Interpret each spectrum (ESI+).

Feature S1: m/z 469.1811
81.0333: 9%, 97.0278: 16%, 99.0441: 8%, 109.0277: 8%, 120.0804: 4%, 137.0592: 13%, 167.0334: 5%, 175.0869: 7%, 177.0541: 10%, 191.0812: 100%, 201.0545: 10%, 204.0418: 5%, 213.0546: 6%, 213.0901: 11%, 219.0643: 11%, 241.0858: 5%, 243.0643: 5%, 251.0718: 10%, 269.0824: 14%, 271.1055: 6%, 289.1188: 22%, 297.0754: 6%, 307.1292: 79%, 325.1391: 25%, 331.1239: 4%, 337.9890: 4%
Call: Ion formula probably C21H29N2O10+. (p = 0.85). RT = 551 s.
Fragment ions: 81.0333 C5H5O+; 97.0278 C5H5O2+; 99.0441 C5H7O2+; 109.0277 C6H5O2+; 120.0804 C8H10N+; 137.0592 C8H9O2+; 167.0334 C8H7O4+; 175.0869 C10H11N2O+; 177.0541 C10H9O3+; 191.0812 C10H11N2O2+; 201.0545 C12H9O3+; 213.0546 C13H9O3+; 213.0901 C14H13O2+; 219.0643 C12H11O4+; 241.0858 C15H13O3+; 243.0643 C14H11O4+; 325.1391 C15H21N2O6+ (loss of C6H8O4)

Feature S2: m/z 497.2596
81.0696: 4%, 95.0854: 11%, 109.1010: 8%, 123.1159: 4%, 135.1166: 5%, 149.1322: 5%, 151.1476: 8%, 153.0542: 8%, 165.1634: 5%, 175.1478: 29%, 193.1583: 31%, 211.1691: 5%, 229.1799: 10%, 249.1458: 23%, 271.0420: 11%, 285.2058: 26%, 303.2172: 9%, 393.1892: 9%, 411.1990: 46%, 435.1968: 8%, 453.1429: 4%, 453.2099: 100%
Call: Ion C22H41O12+, likely [M+H]+ of C22H40O12; structure open. This scan alone may not settle the call. (p = 0.83). RT = 557 s.
Fragment ions: 81.0696 C6H9+; 95.0854 C7H11+; 109.1010 C8H13+; 123.1159 C9H15+; 135.1166 C10H15+; 149.1322 C11H17+; 151.1476 C11H19+; 153.0542 C8H9O3+; 165.1634 C12H21+; 175.1478 C13H19+; 193.1583 C13H21O+; 211.1691 C13H23O2+; 229.1799 C13H25O3+; 285.2058 C16H29O4+; 393.1892 C21H29O7+ (loss of CH12O5); 411.1990 C21H31O8+ (loss of CH10O4)

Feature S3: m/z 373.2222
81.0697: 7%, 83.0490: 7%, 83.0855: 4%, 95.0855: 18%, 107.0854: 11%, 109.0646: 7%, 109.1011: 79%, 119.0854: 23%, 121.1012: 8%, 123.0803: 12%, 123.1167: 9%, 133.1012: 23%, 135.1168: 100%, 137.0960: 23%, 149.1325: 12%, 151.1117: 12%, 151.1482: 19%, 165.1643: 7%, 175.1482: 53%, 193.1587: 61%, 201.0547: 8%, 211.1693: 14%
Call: Ion C19H33O7+, likely [M+H]+ of C19H32O7; structure open. (p = 0.97). RT = 546 s.
Fragment ions: 81.0697 C6H9+; 83.0490 C5H7O+; 83.0855 C6H11+; 95.0855 C7H11+; 107.0854 C8H11+; 109.0646 C7H9O+; 109.1011 C8H13+; 119.0854 C9H11+; 121.1012 C9H13+; 123.0803 C8H11O+; 123.1167 C9H15+; 133.1012 C10H13+; 135.1168 C10H15+; 137.0960 C9H13O+; 149.1325 C11H17+; 151.1117 C10H15O+; 151.1482 C11H19+; 175.1482 C13H19+ (loss of C6H14O7); 193.1587 C13H21O+ (loss of C6H12O6); 201.0547 C12H9O3+ (loss of C7H24O4); 211.1693 C13H23O2+ (loss of C6H10O5)
Candidates for C19H32O7 [M+H]+, with the chance of each: CC1=CC(=O)CC(C)(C)C1CCC(C)OC1OC(CO)C(O)C(O)C1O 0.12; other 0.88

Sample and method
Species: Sorghum bicolor
Acquired on: Orbitrap Fusion
Strain: accession PI29
Material: root
Method: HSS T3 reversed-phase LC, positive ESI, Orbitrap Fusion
Data set: Sorghum Root Metabolomics
Keywords: Sorghum, root, plant
